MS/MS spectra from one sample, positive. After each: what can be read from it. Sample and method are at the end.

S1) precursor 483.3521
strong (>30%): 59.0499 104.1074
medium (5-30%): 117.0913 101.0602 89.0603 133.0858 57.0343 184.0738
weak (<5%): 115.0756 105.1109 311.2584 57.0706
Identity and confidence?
Tentatively CC(O)COC(C)COC(C)COC(C)COCC(C)OCC(C)OCC(C)OCC(C)O or a related isomer (C24H50O9, [M+H]+). Likely class: Organooxygen compounds. Confidence 0.50. RT 27.4 min.
Ranked candidates for C24H50O9 [M+H]+: 30% PPG (8), CC(O)COC(C)COC(C)COC(C)COC(C)COC(C)COC(C)COC(C)CO | 9% CC(O)COC(C)COC(C)COC(C)COCC(C)OCC(C)OCC(C)OCC(C)O | 61% other
Peak formulas, by exact mass: 57.0343: C3H5O+ | 59.0499: C3H7O+ | 89.0603: C4H9O2+ | 101.0602: C5H9O2+ | 117.0913: C6H13O2+ | 133.0858: C6H13O3+

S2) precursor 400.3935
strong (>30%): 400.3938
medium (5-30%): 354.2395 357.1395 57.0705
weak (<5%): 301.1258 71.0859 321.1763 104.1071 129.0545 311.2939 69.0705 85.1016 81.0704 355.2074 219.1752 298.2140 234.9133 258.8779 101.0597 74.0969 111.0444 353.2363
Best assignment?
Small ions: 111.0444 C6H7O2+, 104.1071 C5H14NO+, 101.0597 C5H9O2+, 85.1016 C6H13+, 81.0704 C6H9+, 74.0969 C4H12N+, 71.0859 C5H11+, 69.0705 C5H9+, 57.0705 C4H9+. RT 27.6 min.

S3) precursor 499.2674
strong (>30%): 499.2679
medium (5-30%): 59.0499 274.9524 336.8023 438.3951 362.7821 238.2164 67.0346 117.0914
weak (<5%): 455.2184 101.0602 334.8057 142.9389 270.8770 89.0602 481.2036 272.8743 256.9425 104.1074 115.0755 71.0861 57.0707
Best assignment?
Small ions: 117.0914 C6H13O2+, 115.0755 C6H11O2+, 104.1074 C5H14NO+, 101.0602 C5H9O2+, 89.0602 C4H9O2+, 71.0861 C5H11+. RT 27.6 min.

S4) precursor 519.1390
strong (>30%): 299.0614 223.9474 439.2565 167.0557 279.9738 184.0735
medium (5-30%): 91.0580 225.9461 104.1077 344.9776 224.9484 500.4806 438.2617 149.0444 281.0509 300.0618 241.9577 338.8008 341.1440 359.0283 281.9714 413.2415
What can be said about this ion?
Small ions: 104.1077 C5H14NO+. RT 27.4 min.

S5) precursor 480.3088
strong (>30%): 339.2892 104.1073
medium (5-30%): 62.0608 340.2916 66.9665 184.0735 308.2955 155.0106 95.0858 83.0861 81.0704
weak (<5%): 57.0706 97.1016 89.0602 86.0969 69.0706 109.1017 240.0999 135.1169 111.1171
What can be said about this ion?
The ion is C23H47NO7P+. RT 27.4 min.

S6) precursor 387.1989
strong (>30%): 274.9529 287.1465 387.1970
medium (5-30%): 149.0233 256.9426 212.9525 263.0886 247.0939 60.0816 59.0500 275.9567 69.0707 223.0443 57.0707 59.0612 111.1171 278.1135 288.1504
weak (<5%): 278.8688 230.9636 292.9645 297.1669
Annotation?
Small ions: 149.0233 C8H5O3+, 111.1171 C8H15+. RT 27.6 min.

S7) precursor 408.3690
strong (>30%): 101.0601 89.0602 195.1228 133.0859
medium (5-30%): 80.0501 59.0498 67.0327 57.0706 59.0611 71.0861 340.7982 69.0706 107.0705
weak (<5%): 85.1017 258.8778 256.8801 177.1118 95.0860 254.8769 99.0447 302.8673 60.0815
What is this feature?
C22H50NO5+; most likely C22H46O5 as [M+NH4]+. No structure assigned. Likely class: Organooxygen compounds. Confidence 0.89. RT 27.4 min.
Ranked candidates for C22H46O5 [M+NH4]+: 45% 2-[2-[2-(2-tetradecoxyethoxy)ethoxy]ethoxy]ethanol, CCCCCCCCCCCCCCOCCOCCOCCOCCO | 55% other
Peak formulas, by exact mass: 57.0706: C4H9+ | 59.0498: C3H7O+ | 69.0706: C5H9+ | 71.0861: C5H11+ | 85.1017: C6H13+ | 101.0601: C5H9O2+ | 107.0705: C4H11O3+ | 195.1228: C8H19O5+

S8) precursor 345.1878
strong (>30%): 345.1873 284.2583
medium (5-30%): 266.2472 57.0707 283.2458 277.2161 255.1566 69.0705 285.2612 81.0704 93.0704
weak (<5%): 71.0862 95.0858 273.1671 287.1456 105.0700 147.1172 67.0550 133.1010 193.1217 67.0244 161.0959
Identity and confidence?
Small ions: 105.0700 C8H9+, 95.0858 C7H11+, 93.0704 C7H9+, 81.0704 C6H9+, 71.0862 C5H11+, 69.0705 C5H9+. RT 27.6 min.

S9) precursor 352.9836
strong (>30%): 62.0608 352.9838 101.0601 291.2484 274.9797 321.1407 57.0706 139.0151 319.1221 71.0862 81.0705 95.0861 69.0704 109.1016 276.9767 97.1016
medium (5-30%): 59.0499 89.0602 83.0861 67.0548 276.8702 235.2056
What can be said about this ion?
Small ions: 109.1016 C8H13+, 101.0601 C5H9O2+, 97.1016 C7H13+, 95.0861 C7H11+, 89.0602 C4H9O2+, 83.0861 C6H11+, 81.0705 C6H9+, 71.0862 C5H11+, 69.0704 C5H9+, 67.0548 C5H7+. RT 27.6 min.

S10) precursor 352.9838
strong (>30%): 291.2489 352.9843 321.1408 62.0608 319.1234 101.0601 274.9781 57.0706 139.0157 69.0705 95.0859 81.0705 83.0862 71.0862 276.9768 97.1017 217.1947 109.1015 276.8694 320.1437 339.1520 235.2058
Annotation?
Small ions: 109.1015 C8H13+, 101.0601 C5H9O2+, 97.1017 C7H13+, 95.0859 C7H11+, 83.0862 C6H11+, 81.0705 C6H9+, 71.0862 C5H11+, 69.0705 C5H9+. RT 27.5 min.

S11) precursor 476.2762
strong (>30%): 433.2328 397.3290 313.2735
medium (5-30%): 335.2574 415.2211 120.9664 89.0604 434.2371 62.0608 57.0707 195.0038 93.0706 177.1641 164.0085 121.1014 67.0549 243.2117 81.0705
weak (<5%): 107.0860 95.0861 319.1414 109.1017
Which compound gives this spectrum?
Tentatively the lipid LPE 16:0 (C21H44NO7P, [M+Na]+). Confidence 0.67. RT 27.4 min.
Peak formulas, by exact mass: 57.0707: C4H9+ | 62.0608: C2H8NO+ | 67.0549: C5H7+ | 81.0705: C6H9+ | 89.0604: C4H9O2+ | 93.0706: C7H9+ | 121.1014: C9H13+ | 164.0085: C2H8NNaO4P+ | 177.1641: C13H21+ | 195.0038: C3H9NaO6P+ | 243.2117: C18H27+ | 335.2574: C19H36NaO3+ | 433.2328: C19H39NaO7P+

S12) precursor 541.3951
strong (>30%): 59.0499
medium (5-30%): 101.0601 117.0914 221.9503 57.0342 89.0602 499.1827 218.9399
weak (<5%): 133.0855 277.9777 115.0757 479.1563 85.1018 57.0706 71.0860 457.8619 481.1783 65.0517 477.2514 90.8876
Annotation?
Likely PPG (9), CC(O)COC(C)COC(C)COC(C)COC(C)COC(C)COC(C)COC(C)COC(C)CO or a close isomer (C27H56O10, [M+H]+). Confidence 0.77. RT 27.4 min.
Ranked candidates for C27H56O10 [M+H]+: 50% PPG (9), CC(O)COC(C)COC(C)COC(C)COC(C)COC(C)COC(C)COC(C)COC(C)CO | 50% other
Peak formulas, by exact mass: 57.0342: C3H5O+ | 59.0499: C3H7O+ | 89.0602: C4H9O2+ | 101.0601: C5H9O2+ | 117.0914: C6H13O2+ | 133.0855: C6H13O3+

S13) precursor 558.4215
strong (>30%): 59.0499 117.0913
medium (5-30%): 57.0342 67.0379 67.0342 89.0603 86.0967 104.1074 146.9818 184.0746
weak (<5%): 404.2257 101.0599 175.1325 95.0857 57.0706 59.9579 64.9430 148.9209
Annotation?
[M+NH4]+ of C27H56O10; best candidate, uncertain: PPG (9), CC(O)COC(C)COC(C)COC(C)COC(C)COC(C)COC(C)COC(C)COC(C)CO. Confidence 0.56. RT 27.5 min.
Ranked candidates for C27H56O10 [M+NH4]+: 56% PPG (9), CC(O)COC(C)COC(C)COC(C)COC(C)COC(C)COC(C)COC(C)COC(C)CO | 44% other
Peak formulas, by exact mass: 57.0342: C3H5O+ | 59.0499: C3H7O+ | 89.0603: C4H9O2+ | 117.0913: C6H13O2+

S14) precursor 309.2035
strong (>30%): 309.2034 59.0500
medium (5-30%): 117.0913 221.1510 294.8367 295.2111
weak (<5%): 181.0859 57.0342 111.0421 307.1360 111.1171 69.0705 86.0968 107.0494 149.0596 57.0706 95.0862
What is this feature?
[M+Na]+ of C16H30O4; best candidate, uncertain: 2,2,4-Trimethyl-1,3-pentadienol diisobutyrate, CC(C)C(=O)OCC(C)(C)C(OC(=O)C(C)C)C(C)C. Confidence 0.52. RT 27.5 min.
Ranked candidates for C16H30O4 [M+Na]+: 52% 2,2,4-Trimethyl-1,3-pentadienol diisobutyrate, CC(C)C(=O)OCC(C)(C)C(OC(=O)C(C)C)C(C)C | 48% other
Peak formulas, by exact mass: 57.0342: C3H5O+ | 59.0500: C3H7O+ | 69.0705: C5H9+ | 111.0421: C4H8NaO2+ | 111.1171: C8H15+ | 117.0913: C6H13O2+ | 221.1510: C12H22NaO2+ | 309.2034: precursor

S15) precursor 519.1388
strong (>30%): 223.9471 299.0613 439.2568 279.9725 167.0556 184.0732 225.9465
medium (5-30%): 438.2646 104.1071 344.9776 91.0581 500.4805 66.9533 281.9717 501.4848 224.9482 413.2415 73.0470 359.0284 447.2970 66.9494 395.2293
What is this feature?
Likely siloxane background ion. A better scan would help confirm this. Confidence 0.93. RT 27.5 min.

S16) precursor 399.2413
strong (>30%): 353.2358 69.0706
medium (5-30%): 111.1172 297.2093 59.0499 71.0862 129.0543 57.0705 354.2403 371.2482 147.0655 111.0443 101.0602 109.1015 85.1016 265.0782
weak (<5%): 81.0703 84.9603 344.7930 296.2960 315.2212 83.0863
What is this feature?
Losses from the precursor: CH2O2 to 353.2358. Small ions: 147.0655 C6H11O4+, 111.1172 C8H15+, 111.0443 C6H7O2+, 109.1015 C8H13+, 101.0602 C5H9O2+, 85.1016 C6H13+, 71.0862 C5H11+, 69.0706 C5H9+, 57.0705 C4H9+. Candidate ion formulas, none certain: C18H39O7S+, score 0.13. RT 27.5 min.

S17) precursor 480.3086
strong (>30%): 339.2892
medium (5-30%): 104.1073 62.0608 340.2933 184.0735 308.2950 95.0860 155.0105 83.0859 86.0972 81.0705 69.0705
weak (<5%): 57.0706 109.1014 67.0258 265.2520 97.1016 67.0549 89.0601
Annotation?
The ion is C23H47NO7P+. RT 27.5 min.

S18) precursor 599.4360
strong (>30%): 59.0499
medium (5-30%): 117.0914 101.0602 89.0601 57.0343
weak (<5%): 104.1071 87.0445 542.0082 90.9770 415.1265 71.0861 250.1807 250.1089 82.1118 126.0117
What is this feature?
Tentatively CC(O)COC(C)COC(C)COC(C)COC(C)COCC(C)OCC(C)OCC(C)OCC(C)OCC(C)O or a related isomer (C30H62O11, [M+H]+). Likely class: Organooxygen compounds. Confidence 0.52. RT 27.5 min.
Ranked candidates for C30H62O11 [M+H]+: 30% PPG (10), CC(O)COC(C)COC(C)COC(C)COC(C)COC(C)COC(C)COC(C)COC(C)COC(C)CO | 13% CC(O)COC(C)COC(C)COC(C)COC(C)COCC(C)OCC(C)OCC(C)OCC(C)OCC(C)O | 57% other
Peak formulas, by exact mass: 57.0343: C3H5O+ | 59.0499: C3H7O+ | 89.0601: C4H9O2+ | 101.0602: C5H9O2+ | 117.0914: C6H13O2+

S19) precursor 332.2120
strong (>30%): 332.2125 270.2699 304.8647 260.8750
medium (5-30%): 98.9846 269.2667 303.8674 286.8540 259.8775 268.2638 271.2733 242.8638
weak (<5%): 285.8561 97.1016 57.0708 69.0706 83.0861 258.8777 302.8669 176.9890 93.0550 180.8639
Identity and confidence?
Small ions: 97.1016 C7H13+, 83.0861 C6H11+. RT 27.4 min.

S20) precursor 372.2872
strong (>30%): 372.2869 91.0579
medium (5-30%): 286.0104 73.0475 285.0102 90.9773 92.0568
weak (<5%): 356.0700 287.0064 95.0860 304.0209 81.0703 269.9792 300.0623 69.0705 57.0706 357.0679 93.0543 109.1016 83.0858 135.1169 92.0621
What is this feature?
The ion is C22H39NNaO2+. This ion alone may not settle the call. RT 27.4 min.

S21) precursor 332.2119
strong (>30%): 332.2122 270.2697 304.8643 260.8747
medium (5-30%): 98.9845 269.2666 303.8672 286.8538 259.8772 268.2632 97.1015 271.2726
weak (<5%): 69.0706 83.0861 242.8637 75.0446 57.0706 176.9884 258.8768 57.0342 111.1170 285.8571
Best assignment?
Small ions: 111.1170 C8H15+, 97.1015 C7H13+, 83.0861 C6H11+, 75.0446 C3H7O2+, 69.0706 C5H9+. RT 27.6 min.

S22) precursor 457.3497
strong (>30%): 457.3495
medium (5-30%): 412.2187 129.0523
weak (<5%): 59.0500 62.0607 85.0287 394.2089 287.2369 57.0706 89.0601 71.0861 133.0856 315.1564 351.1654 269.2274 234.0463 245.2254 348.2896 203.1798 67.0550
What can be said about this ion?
Small ions: 89.0601 C4H9O2+, 85.0287 C4H5O2+, 71.0861 C5H11+, 62.0607 C2H8NO+. RT 27.6 min.

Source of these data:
Sample origin: Bathymodiolus gladius
Acquired on: Q Exactive
Preparation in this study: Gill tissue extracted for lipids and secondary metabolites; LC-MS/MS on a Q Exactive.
Material: gill tissue
Study: Bathymodiolus comp
Tags: metabolomics
Repository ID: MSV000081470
